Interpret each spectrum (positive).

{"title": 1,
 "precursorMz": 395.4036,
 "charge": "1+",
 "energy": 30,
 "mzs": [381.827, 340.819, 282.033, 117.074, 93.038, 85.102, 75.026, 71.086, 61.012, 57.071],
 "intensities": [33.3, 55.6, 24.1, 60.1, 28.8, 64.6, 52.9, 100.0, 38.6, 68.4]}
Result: Small ions: 85.102 C6H13+, 57.071 C4H9+. No confident formula. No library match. Retention 21.3 min.

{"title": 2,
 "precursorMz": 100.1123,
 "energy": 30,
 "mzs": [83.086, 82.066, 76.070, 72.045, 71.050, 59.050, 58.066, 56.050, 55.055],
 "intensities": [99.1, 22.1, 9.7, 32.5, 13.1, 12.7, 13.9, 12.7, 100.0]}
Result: Losses from the precursor: NH3 to 83.086, C3H6 to 58.066, C2H7N to 55.055. Small ions: 83.086 C6H11+. No confident formula. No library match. Retention 23.5 min.

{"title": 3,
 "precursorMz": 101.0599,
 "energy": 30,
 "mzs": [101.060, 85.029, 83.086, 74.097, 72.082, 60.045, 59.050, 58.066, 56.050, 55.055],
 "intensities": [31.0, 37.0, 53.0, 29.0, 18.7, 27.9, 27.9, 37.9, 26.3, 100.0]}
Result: Losses from the precursor: C2H2O to 59.050, CH2O2 to 55.055. Small ions: 85.029 C4H5O2+, 59.050 C3H7O+. No confident formula. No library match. Retention 24.2 min.

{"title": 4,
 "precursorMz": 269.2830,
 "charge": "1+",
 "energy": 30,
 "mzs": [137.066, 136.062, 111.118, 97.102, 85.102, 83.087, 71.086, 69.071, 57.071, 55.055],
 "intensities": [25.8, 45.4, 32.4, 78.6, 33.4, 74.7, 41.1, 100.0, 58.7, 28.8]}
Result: A weak lead: FOH 18:1, C18H36O, [M+H]+. Retention 24.3 min.
Fragment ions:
  55.055: C4H7+
  57.071: C4H9+
  69.071: C5H9+
  71.086: C5H11+
  83.087: C6H11+
  85.102: C6H13+
  97.102: C7H13+
  111.118: C8H15+

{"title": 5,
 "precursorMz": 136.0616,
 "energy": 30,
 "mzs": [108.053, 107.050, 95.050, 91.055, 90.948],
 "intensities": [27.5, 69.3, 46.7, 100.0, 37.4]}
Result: Best ion formula, uncertain: C5H6N5+. A better scan would help confirm this. Retention 24.5 min.

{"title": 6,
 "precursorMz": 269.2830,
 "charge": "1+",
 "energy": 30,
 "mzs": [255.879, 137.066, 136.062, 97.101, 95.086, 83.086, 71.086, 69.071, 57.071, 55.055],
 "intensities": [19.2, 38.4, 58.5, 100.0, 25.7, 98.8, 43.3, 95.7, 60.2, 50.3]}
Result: A weak lead: FOH 18:1, C18H36O, [M+H]+. Retention 26.2 min.
Fragment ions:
  55.055: C4H7+
  57.071: C4H9+
  69.071: C5H9+
  71.086: C5H11+
  83.086: C6H11+
  95.086: C7H11+
  97.101: C7H13+

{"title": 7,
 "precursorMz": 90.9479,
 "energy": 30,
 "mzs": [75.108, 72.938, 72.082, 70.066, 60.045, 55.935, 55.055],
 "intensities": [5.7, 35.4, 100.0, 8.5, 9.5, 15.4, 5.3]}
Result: Losses from the precursor: H2O to 72.938. No confident formula. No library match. Retention 28.3 min.

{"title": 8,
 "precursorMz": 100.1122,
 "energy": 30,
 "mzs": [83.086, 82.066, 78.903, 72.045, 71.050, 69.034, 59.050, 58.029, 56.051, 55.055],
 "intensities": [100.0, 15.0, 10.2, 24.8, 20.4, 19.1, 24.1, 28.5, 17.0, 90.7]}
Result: Losses from the precursor: NH3 to 83.086, C2H7N to 55.055. Small ions: 83.086 C6H11+. No confident formula. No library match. Retention 29.6 min.

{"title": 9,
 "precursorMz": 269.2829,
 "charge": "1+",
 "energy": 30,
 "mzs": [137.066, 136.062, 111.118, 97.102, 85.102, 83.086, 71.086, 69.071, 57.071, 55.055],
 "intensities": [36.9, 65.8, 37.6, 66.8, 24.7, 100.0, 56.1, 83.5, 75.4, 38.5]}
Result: A weak lead: FOH 18:1, C18H36O, [M+H]+. Retention 29.8 min.
Fragment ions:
  55.055: C4H7+
  57.071: C4H9+
  69.071: C5H9+
  71.086: C5H11+
  83.086: C6H11+
  85.102: C6H13+
  97.102: C7H13+
  111.118: C8H15+

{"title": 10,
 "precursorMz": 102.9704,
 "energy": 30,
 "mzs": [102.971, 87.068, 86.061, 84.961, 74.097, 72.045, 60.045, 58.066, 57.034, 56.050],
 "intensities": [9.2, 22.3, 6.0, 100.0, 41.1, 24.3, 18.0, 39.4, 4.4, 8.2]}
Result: Losses from the precursor: H2O to 84.961. No confident formula. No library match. Retention 30.0 min.

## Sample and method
Source: Homo sapiens
Mass spectrometer: Agilent 6545 QTOF
Sample metadata: strain: MDA-MB-231; extract: 80% methanol; genotype: control (empty vector); material: breast cancer cells; chromatography: Reversed phase; Agilent InfityLab Poroshell 120 SB-C18 (100 x 2.1mm, 2.7um)
Dataset: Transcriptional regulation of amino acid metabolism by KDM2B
